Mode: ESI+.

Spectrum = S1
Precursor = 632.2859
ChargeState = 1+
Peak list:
557.264: 6, 487.244: 9 <C26H35N2O7+>, 486.235: 34, 485.232: 100 <C23H37N2O7S+>, 468.224: 11, 467.221: 33 <C23H35N2O6S+>,
449.221: 7 <C21H37O8S+>, 382.205: 12 <C20H32NO4S+>, 365.194: 7 <C15H29N2O8+>, 364.195: 33, 358.156: 5, 357.148: 17 <C16H25N2O5S+>,
346.183: 15, 321.151: 14 <C18H25O3S+>, 311.147: 8, 308.097: 7, 307.195: 8 <C15H31O4S+>, 289.179: 17 <C18H25O3+>,
266.126: 7, 240.110: 6, 233.059: 12, 231.047: 13, 181.063: 5, 179.049: 28,
177.035: 5, 162.022: 25 <C5H8NO3S+>, 145.063: 7, 144.013: 6 <CH6NO7+>, 130.051: 6, 116.017: 10 <C4H6NOS+>,
81.071: 7 <C6H9+>, 76.022: 14 <C2H6NS+>
Assignment: C28H46N3O11S+; most likely C28H45N3O11S as [M+H]+. No structure assigned. Likely class: Carboxylic acids and derivatives. A better scan would help confirm this. Confidence 0.79. It comes off at 198 s.

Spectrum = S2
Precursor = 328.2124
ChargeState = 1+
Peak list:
311.204: 26, 310.201: 100 <C17H28NO4+>, 310.168: 5, 282.206: 13 <C16H28NO3+>, 278.180: 5, 260.169: 4,
250.180: 14 <C15H24NO2+>, 232.173: 5, 140.072: 6, 122.060: 12 <C7H8NO+>
Assignment: Ion formula probably C17H30NO5+. A better scan would help confirm this. Confidence 0.81. It comes off at 199 s.

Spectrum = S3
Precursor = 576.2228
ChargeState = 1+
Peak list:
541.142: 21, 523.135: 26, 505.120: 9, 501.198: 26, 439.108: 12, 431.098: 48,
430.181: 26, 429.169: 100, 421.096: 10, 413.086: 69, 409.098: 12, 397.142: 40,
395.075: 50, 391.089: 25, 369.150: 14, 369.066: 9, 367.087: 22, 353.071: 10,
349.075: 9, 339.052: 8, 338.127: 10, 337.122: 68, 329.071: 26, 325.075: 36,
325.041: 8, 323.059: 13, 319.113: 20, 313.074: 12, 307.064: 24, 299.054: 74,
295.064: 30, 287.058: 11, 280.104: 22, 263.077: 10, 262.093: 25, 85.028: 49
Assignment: By mass alone: 85.028 C4H5O2+. Ranked ion formulas (unconfirmed): C32H34NO9+ (score 0.41, explains 84%). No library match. It comes off at 199 s.

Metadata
Organism or sample type: Zea mays with Bacillus subtilis
MS platform: Q-Exactive
Preparation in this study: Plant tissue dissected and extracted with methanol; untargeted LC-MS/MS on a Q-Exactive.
Material: corn plant tissue
Treatment: Bacillus subtilis inoculation
Extract: methanol
Project: Corn-Bacillus Interaction V
MassIVE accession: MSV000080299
